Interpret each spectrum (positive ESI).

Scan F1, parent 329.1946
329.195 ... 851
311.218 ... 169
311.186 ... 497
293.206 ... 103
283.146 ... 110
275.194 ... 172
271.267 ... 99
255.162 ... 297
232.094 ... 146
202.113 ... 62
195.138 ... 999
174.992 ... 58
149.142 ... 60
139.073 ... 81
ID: Ion formula probably C17H29O6+. The call may need more than this one scan. Estimated probability 0.52. Eluted at 16.6 min.
Annotated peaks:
  m/z 195.138 C12H19O2+ loss of C5H10O4
  m/z 311.186 C17H27O5+ loss of H2O
  m/z 329.195 C17H29O6+ precursor

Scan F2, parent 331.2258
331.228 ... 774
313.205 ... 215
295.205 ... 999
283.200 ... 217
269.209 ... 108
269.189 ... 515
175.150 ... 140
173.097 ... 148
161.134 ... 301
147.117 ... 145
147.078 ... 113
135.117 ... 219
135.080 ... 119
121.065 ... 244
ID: Ion C21H31O3+, likely [M+H]+ of C21H30O3; structure open. Estimated probability 0.74. Eluted at 16.6 min.
Annotated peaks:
  m/z 121.065 C8H9O+
  m/z 135.080 C9H11O+ loss of C12H20O2
  m/z 135.117 C10H15+ loss of C11H16O3
  m/z 147.117 C11H15+ loss of C10H16O3
  m/z 161.134 C12H17+ loss of C9H14O3
  m/z 173.097 C12H13O+ loss of C9H18O2
  m/z 175.150 C13H19+ loss of C8H12O3
  m/z 269.189 C19H25O+ loss of C2H6O2
  m/z 295.205 C21H27O+ loss of 2 H2O
  m/z 331.228 C21H31O3+ precursor

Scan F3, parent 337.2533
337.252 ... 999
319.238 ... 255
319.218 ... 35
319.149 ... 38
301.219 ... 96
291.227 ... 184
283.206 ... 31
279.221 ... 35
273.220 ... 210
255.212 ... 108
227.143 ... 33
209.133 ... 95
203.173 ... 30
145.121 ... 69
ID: The ion is C24H33O+. Possibly formed in the source. Eluted at 16.6 min.

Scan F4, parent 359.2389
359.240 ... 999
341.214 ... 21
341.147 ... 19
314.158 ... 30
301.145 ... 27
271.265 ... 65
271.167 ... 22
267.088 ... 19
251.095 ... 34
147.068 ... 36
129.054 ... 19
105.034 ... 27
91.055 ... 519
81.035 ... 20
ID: Candidate ion formulas, none certain: C19H35O6+ (score 0.13, explains 55%). Eluted at 16.6 min.

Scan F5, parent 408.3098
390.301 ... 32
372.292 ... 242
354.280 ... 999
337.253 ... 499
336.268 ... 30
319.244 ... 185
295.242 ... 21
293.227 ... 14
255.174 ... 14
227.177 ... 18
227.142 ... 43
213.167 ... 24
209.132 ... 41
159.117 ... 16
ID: Tentatively CC(CCC(N)=O)C1CCC2C3C(O)CC4CC(O)CCC4(C)C3CC(O)C12C (C24H41NO4, [M+H]+). Likely class: Steroids and steroid derivatives. Estimated probability 0.56. Eluted at 16.7 min.
Possible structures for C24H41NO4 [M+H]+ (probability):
  CC(CCC(N)=O)C1CCC2C3C(O)CC4CC(O)CCC4(C)C3CC(O)C12C (0.56)
  CC(CCC(=O)O)C1CCC2C3C(O)CC4CC(N)CCC4(C)C3CC(O)C12C (0.06)
  something else (0.38)
Annotated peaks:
  m/z 209.132 C16H17+ loss of C8H25NO4
  m/z 319.244 C24H31+ loss of H11NO4
  m/z 337.253 C24H33O+ loss of H9NO3
  m/z 354.280 C24H36NO+ loss of 3 H2O
  m/z 372.292 C24H38NO2+ loss of 2 H2O

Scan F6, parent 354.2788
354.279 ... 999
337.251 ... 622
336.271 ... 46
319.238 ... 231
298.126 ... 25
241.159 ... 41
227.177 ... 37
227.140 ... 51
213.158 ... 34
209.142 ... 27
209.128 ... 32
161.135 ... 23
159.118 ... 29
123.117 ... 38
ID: Ion formula probably C24H36NO+. Estimated probability 0.59. Eluted at 16.7 min.
Annotated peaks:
  m/z 123.117 C9H15+
  m/z 159.118 C12H15+ loss of C12H21NO
  m/z 241.159 C17H21O+ loss of C7H15N
  m/z 336.271 C24H34N+ loss of H2O
  m/z 337.251 C24H33O+ loss of NH3
  m/z 354.279 C24H36NO+ precursor

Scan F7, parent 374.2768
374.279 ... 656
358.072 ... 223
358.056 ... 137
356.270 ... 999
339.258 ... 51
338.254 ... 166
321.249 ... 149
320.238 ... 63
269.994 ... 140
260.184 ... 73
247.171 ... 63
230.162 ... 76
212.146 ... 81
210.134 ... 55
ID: Tentatively cholic acid, CC(CCC(=O)O)C1CCC2C3C(O)CC4CC(O)CCC4(C)C3CC(O)C12C or a related isomer (C24H40O5, [M+H-2H2O]+). The selected precursor is its M+1 isotope peak. Estimated probability 0.70. Eluted at 16.7 min.

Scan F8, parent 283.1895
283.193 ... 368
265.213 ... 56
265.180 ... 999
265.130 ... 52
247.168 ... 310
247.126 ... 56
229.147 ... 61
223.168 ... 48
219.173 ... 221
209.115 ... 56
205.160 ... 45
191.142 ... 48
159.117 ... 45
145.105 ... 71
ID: Ion C16H27O4+, likely [M+H]+ of C16H26O4; structure open. Estimated probability 0.81. Eluted at 16.7 min.
Possible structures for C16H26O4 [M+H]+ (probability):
  CC1CCC2C(C)C(C)OC3OC4(C)CCC1C32OO4 (0.15)
  something else (0.85)
Annotated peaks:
  m/z 191.142 C13H19O+ loss of C3H8O3
  m/z 205.160 C14H21O+ loss of C2H6O3
  m/z 219.173 C15H23O+ loss of CH2O2 + H2O
  m/z 223.168 C14H23O2+ loss of C2H4O2
  m/z 247.168 C16H23O2+ loss of 2 H2O
  m/z 265.180 C16H25O3+ loss of H2O
  m/z 283.193 C16H27O4+ precursor

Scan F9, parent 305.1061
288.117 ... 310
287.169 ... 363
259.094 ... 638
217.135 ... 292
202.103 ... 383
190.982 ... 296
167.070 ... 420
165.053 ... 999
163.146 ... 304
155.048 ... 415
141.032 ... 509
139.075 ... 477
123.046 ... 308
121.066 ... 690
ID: Unknown. Eluted at 16.7 min.

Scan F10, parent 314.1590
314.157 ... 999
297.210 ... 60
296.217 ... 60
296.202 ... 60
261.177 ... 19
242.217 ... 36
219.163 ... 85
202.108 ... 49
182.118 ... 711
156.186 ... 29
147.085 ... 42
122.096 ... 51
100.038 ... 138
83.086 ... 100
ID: Neutral losses: C5H8O4 to 182.118. Fragments with one fitting formula: 83.086 C6H11+. Candidate ion formulas, none certain: C15H24NO6+ (score 0.48, explains 55%). Eluted at 16.7 min.

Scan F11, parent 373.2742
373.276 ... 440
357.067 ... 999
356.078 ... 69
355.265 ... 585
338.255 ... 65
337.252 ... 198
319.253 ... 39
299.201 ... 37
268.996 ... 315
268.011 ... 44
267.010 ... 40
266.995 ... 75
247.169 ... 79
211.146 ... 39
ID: Ion formula probably C24H37O3+. Eluted at 16.7 min.

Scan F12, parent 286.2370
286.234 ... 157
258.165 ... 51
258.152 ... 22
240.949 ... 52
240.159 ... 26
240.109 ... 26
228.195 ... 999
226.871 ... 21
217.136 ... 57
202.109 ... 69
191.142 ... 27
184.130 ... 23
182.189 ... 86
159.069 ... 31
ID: Ion C16H32NO3+, likely [M+H]+ of C16H31NO3; structure open. Estimated probability 0.79. Eluted at 16.7 min.
Annotated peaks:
  m/z 228.195 C13H26NO2+ loss of C3H6O

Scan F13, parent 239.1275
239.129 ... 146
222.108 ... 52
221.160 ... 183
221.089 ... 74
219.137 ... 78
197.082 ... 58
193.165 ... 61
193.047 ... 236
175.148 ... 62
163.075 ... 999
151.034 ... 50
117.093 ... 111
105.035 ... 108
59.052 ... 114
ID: Ion C13H19O4+, likely [M+H]+ of C13H18O4; structure open. Estimated probability 0.89. Eluted at 16.7 min.
Possible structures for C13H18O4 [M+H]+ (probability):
  1-(2-hydroxypropoxy)propan-2-yl benzoate, CC(O)COCC(C)OC(=O)c1ccccc1 (0.38)
  1-(1-hydroxypropan-2-yloxy)propan-2-yl benzoate, CC(CO)OCC(C)OC(=O)c1ccccc1 (0.17)
  something else (0.45)
Annotated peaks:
  m/z 105.035 C7H5O+ loss of C6H14O3
  m/z 163.075 C10H11O2+ loss of C3H8O2
  m/z 197.082 C10H13O4+ loss of C3H6
  m/z 239.129 C13H19O4+ precursor

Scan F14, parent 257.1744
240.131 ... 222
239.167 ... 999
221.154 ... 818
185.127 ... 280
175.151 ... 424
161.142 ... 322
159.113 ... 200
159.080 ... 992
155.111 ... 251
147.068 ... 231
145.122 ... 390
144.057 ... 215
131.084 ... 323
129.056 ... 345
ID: Neutral losses: 2 H2O to 221.154. Eluted at 16.7 min.

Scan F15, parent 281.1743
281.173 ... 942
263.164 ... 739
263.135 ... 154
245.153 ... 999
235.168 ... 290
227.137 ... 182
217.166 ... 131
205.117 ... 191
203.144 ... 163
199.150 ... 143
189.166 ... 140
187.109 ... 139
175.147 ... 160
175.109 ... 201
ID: Ion C16H25O4+, likely [M+H]+ of C16H24O4; structure open. Estimated probability 0.90. Eluted at 16.8 min.
Annotated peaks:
  m/z 175.147 C13H19+ loss of C3H6O4
  m/z 189.166 C14H21+ loss of C2H4O4
  m/z 199.150 C15H19+ loss of CH6O4
  m/z 203.144 C14H19O+ loss of C2H6O3
  m/z 235.168 C15H23O2+ loss of CH2O2
  m/z 245.153 C16H21O2+ loss of 2 H2O
  m/z 263.164 C16H23O3+ loss of H2O
  m/z 281.173 C16H25O4+ precursor

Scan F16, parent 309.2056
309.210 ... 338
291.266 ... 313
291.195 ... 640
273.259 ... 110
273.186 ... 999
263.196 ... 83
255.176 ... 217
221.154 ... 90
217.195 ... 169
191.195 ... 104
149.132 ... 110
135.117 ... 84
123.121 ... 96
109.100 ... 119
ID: Ion C18H29O4+, likely [M+H]+ of C18H28O4; structure open. Estimated probability 0.81. Eluted at 16.8 min.
Annotated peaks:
  m/z 109.100 C8H13+
  m/z 135.117 C10H15+ loss of C8H14O4
  m/z 149.132 C11H17+ loss of C7H12O4
  m/z 217.195 C16H25+ loss of C2H4O4
  m/z 221.154 C14H21O2+ loss of C4H8O2
  m/z 255.176 C18H23O+ loss of 3 H2O
  m/z 273.186 C18H25O2+ loss of 2 H2O
  m/z 291.195 C18H27O3+ loss of H2O
  m/z 309.210 C18H29O4+ precursor

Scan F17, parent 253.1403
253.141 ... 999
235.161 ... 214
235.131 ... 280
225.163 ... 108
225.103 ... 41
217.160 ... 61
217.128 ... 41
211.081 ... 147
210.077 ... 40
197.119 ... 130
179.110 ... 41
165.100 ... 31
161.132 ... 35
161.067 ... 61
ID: The ion is C12H22NaO4+. Another ion of the same compound would help confirm this. Eluted at 16.8 min.

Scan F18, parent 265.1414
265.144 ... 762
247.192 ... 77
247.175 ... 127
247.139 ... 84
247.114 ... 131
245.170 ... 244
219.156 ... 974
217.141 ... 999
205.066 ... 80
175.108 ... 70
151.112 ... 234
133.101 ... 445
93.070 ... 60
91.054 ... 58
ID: Ion formula probably C15H21O4+. A better scan would help confirm this. Some main peaks are unassigned, so the spectrum may be mixed. Eluted at 16.8 min.

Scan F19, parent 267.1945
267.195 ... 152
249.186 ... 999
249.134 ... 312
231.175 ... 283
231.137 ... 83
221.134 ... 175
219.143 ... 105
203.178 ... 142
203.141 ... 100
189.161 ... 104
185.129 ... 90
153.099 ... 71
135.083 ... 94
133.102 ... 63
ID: Ion C16H27O3+, likely [M+H]+ of C16H26O3; structure open. Estimated probability 0.71. Eluted at 16.8 min.
Annotated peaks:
  m/z 133.102 C10H13+ loss of C6H14O3
  m/z 203.178 C15H23+ loss of CH2O2 + H2O
  m/z 231.175 C16H23O+ loss of 2 H2O
  m/z 249.186 C16H25O2+ loss of H2O
  m/z 267.195 C16H27O3+ precursor

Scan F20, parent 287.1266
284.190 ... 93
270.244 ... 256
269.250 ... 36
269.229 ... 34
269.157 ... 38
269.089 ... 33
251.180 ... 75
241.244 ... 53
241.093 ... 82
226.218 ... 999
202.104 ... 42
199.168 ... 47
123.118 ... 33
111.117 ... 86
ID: The ion is C15H20NaO4+. Another ion of the same compound would help confirm this. Eluted at 16.8 min.

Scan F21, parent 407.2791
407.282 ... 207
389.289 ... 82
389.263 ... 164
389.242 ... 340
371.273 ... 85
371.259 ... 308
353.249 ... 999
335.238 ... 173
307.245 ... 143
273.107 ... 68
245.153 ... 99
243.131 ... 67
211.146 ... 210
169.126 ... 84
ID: Ion C24H39O5+, likely [M+H]+ of C24H38O5; structure open. Likely class: Steroids and steroid derivatives. Estimated probability 0.90. Eluted at 16.8 min.
Possible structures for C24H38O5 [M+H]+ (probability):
  7-Ketodeoxycholic acid, CC(CCC(=O)O)C1CCC2C3C(=O)CC4CC(O)CCC4(C)C3CC(O)C12C (0.07)
  3-alpha-7-beta-12-keto, CC(CCC(=O)O)C1CCC2C3C(O)CC4CC(O)CCC4(C)C3CC(=O)C12C (0.06)
  3beta,7alpha,12alpha-Trihydroxychol-5-en-24-oic Acid, CC(CCC(=O)O)C1CCC2C3C(O)C=C4CC(O)CCC4(C)C3CC(O)C12C (0.04)
  something else (0.83)
Annotated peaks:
  m/z 211.146 C16H19+ loss of C8H20O5
  m/z 245.153 C16H21O2+ loss of C8H18O3
  m/z 335.238 C24H31O+ loss of H8O4
  m/z 353.249 C24H33O2+ loss of 3 H2O
  m/z 371.259 C24H35O3+ loss of 2 H2O
  m/z 407.282 C24H39O5+ precursor

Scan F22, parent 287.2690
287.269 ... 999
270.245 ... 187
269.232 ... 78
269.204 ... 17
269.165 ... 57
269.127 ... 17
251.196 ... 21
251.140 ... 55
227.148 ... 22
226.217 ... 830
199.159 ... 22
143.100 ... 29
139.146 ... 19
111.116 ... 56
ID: Ion C16H35N2O2+, likely [M+H]+ of C16H34N2O2; structure open. A better scan would help confirm this. Estimated probability 0.91. Eluted at 16.8 min.
Annotated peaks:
  m/z 111.116 C8H15+ loss of C8H20N2O2
  m/z 226.217 C14H28NO+ loss of C2H7NO
  m/z 270.245 C16H32NO2+ loss of NH3
  m/z 287.269 C16H35N2O2+ precursor

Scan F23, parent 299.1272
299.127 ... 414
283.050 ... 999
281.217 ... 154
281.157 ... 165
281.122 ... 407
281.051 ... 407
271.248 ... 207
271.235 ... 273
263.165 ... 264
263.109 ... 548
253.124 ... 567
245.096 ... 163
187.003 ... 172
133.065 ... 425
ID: The ion is C18H19O4+. Eluted at 16.8 min.

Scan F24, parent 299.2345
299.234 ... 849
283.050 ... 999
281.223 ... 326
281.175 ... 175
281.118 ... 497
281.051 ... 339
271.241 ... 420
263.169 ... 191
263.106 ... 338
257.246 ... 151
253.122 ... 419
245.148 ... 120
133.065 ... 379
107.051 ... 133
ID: Neutral losses: H2O to 281.223, CO to 271.241. Eluted at 16.8 min.

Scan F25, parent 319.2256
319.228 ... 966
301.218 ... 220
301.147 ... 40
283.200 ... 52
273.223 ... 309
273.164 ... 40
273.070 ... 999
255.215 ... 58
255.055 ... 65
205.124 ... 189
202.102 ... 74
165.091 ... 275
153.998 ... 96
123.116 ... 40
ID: Ion formula probably C20H31O3+. Eluted at 16.8 min.

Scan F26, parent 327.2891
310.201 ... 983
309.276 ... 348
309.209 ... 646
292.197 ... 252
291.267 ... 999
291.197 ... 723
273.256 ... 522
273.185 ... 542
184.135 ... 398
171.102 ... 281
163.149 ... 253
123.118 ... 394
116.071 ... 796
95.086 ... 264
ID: Ion formula probably C20H39O3+. Some main peaks are unassigned, so the spectrum may be mixed. Eluted at 16.8 min.

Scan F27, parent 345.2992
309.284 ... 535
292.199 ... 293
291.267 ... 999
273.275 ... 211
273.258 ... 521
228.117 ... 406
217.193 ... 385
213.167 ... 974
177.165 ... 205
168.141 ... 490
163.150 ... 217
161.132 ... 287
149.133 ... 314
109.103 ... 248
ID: Ion formula probably C20H41O4+. Some main peaks are unassigned, so the spectrum may be mixed. Eluted at 16.8 min.

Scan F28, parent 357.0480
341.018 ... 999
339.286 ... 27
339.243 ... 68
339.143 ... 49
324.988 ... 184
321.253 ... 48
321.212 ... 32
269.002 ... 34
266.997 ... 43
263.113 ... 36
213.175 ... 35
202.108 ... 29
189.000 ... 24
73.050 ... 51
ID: Reads as siloxane background ion. Estimated probability 0.95. Eluted at 16.8 min.

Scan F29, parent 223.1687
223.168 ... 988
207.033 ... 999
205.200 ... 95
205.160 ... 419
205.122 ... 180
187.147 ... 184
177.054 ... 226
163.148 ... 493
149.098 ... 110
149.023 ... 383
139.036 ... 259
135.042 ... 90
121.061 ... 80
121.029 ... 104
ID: Ion C14H23O2+, likely [M+H]+ of C14H22O2; structure open. Eluted at 16.8 min.

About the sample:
Sample origin: Aspergillus sydowii
Acquired on: TripleTOF 5600
Treatment: 1 M NaCl (optimal)
Method: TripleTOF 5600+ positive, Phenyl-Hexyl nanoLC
Strain: EXF-12860
Material: culture supernatant
Time: 4 days
Study: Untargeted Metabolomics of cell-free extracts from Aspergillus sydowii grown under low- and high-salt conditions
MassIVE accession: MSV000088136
